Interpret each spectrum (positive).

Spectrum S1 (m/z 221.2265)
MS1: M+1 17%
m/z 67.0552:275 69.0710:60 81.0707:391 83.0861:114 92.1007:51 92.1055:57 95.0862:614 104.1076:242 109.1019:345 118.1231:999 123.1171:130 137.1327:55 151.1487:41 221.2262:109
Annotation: Composition C16H29+; not identified further. Estimated probability 1.00. RT = 1.9 min CE 30.
Annotated peaks: 221.2262: C16H29+ precursor | 151.1487: C11H19+ (loss of C5H10) | 137.1327: C10H17+ (loss of C6H12) | 123.1171: C9H15+ (loss of C7H14) | 109.1019: C8H13+ | 95.0862: C7H11+ | 83.0861: C6H11+ | 81.0707: C6H9+ | 69.0710: C5H9+ | 67.0552: C5H7+

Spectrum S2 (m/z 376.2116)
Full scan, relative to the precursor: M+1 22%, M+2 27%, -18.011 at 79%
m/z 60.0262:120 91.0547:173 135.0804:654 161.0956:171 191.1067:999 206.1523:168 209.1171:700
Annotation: Tentatively Bisphenol A (2,3-dihydroxypropyl) glycidyl ether, CC(C)(c1ccc(OCC(O)CO)cc1)c1ccc(OCC2CO2)cc1 (C21H26O5, [M+NH4]+). A better scan would help confirm this. Estimated probability 0.53. RT = 1.9 min CE 30.
Chance of each structure for C21H26O5 [M+NH4]+: 0.53 Bisphenol A (2,3-dihydroxypropyl) glycidyl ether, CC(C)(c1ccc(OCC(O)CO)cc1)c1ccc(OCC2CO2)cc1 | 0.47 not listed
Annotated peaks: 191.1067: C12H15O2+ | 135.0804: C9H11O+ | 91.0547: C7H7+

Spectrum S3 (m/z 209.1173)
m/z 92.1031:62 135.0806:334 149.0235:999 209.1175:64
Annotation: Composition C12H17O3+; not identified further. Possibly formed in the source. Much of the strong signal is not assigned to this ion. The spectrum may be mixed. RT = 1.9 min CE 30.

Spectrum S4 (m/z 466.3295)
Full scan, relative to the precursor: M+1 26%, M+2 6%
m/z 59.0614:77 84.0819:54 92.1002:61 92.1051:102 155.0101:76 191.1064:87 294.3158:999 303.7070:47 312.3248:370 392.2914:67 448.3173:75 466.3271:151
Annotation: Best ion formula, uncertain: C23H49NO6P+. A better scan would help confirm this. RT = 1.9 min CE 30.

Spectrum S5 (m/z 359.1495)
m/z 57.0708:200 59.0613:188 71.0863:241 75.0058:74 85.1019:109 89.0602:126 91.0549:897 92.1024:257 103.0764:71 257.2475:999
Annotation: Fragments with one fitting formula: 103.0764 C5H11O2+, 91.0549 C7H7+, 89.0602 C4H9O2+, 85.1019 C6H13+, 71.0863 C5H11+, 59.0613 C2H7N2+, 57.0708 C4H9+. Often a marker: 91.0549 (benzyl or tropylium); isomers are possible. No formula scored well. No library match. The spectrum may be mixed. RT = 1.9 min CE 30.

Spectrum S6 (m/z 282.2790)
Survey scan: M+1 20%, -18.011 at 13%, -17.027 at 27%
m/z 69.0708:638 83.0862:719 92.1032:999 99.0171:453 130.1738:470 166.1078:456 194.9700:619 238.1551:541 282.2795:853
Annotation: Best ion formula, uncertain: C18H36NO+. Much of the strong signal is not assigned to this ion. RT = 2.0 min CE 30.

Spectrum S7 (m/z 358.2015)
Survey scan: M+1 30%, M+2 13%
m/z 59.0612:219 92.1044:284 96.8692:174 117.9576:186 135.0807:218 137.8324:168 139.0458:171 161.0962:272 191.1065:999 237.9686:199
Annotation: Composition C21H28NO4+; not identified further. A better scan would help confirm this. RT = 2.0 min CE 30.

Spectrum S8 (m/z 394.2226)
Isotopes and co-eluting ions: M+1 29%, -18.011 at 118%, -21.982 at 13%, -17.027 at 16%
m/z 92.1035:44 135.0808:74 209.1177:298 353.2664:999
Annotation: Composition C21H32NO6+; not identified further. Much of the strong signal is not assigned to this ion. RT = 2.0 min CE 30.

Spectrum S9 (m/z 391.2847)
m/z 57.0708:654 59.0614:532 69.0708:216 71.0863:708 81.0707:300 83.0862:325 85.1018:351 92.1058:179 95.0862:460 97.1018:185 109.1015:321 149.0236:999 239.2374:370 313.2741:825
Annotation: Best ion formula, uncertain: C24H39O4+. Estimated probability 0.76. The spectrum may be mixed. RT = 2.0 min CE 30.
Annotated peaks: 239.2374: C16H31O+ | 149.0236: C8H5O3+ | 109.1015: C8H13+ | 97.1018: C7H13+ | 95.0862: C7H11+ | 85.1018: C6H13+ | 83.0862: C6H11+ | 81.0707: C6H9+ | 71.0863: C5H11+ | 69.0708: C5H9+ | 57.0708: C4H9+

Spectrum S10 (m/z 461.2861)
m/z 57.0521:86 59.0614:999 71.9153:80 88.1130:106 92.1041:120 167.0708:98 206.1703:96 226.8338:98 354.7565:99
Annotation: Fragments with one fitting formula: 88.1130 C5H14N+, 59.0614 C2H7N2+. Ranked ion formulas (unconfirmed): C22H41N2O8+, score 0.44. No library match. The spectrum may be mixed. RT = 2.0 min CE 30.

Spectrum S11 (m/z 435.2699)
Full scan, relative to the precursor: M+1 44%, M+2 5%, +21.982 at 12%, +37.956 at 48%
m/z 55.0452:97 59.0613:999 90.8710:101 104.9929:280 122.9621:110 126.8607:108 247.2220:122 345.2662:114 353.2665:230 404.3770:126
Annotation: Fragments with one fitting formula: 59.0613 C2H7N2+. Ranked ion formulas (unconfirmed): C20H39N2O8+, score 0.12. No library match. RT = 2.0 min CE 30.

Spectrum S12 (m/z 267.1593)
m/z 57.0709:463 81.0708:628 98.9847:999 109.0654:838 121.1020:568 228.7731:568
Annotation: Best ion formula, uncertain: C15H23O4+. Estimated probability 0.73. The spectrum may be mixed. RT = 2.0 min CE 30.
Chance of each structure for C15H22O4 [M+H]+: 0.12 Sambucinol, CC1=CC23OC4C(O)CC(C)(C4(CO)O2)C3(C)CC1 | 0.04 CCCCC=C(OC(=O)OC)C(=O)C1=CCCCC1 | 0.84 not listed
Annotated peaks: 121.1020: C9H13+ | 109.0654: C7H9O+ | 81.0708: C6H9+ | 57.0709: C4H9+

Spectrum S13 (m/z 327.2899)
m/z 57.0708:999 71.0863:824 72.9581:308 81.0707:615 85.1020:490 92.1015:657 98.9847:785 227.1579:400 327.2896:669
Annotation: Best ion formula, uncertain: C20H39O3+. A better scan would help confirm this. Estimated probability 0.78. The spectrum may be mixed. RT = 2.1 min CE 30.
Annotated peaks: 327.2896: C20H39O3+ precursor | 85.1020: C6H13+ | 81.0707: C6H9+ | 71.0863: C5H11+ | 57.0708: C4H9+

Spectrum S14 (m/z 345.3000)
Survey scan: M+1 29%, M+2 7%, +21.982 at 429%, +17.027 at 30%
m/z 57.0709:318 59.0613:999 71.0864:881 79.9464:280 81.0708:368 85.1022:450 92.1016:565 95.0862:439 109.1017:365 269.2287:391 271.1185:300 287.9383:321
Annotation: Best ion formula, uncertain: C20H41O4+. Much of the strong signal is not assigned to this ion. RT = 2.1 min CE 30.

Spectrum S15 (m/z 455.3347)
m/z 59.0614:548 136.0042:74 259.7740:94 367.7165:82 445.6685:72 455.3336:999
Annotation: Fragments with one fitting formula: 59.0614 C2H7N2+. Ranked ion formulas (unconfirmed): C22H43N6O4+, score 0.11. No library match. The spectrum may be mixed. RT = 2.1 min CE 30.

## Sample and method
Sample origin: Homo sapiens
MS platform: Thermo Q Exactive Orbitrap
This injection: material: melanoma cells; extract: methanol; strain: A375; method: positive ion mode, C18 reversed phase; chromatography: Reversed phase; Phenomenex Kinetex C18 (30 x 2.1mm,1.7 um)
Dataset: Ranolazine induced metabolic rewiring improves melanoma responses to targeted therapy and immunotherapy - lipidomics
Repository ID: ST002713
